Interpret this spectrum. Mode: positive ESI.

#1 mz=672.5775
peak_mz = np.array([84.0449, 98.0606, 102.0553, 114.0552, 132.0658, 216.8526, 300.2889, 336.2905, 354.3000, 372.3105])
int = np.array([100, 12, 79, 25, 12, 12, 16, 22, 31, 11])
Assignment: Fragment formulas: 336.2905 C21H38NO2+, 114.0552 C5H8NO2+, 102.0553 C4H8NO2+, 84.0449 C4H6NO+. Likely formula C39H77NO7 ([M+H]+, ion C39H78NO7+). (p = 0.80). RT 14.1 min.

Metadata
Sample origin: Mastigocladus laminosus SAG 4.84
Instrument: Q Exactive HF
Study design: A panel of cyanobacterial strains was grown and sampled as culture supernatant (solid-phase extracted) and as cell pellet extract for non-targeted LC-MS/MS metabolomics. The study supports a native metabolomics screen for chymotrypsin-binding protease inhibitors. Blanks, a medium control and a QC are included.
Extract: methanol-water (4:1)
Material: cell pellet
Method: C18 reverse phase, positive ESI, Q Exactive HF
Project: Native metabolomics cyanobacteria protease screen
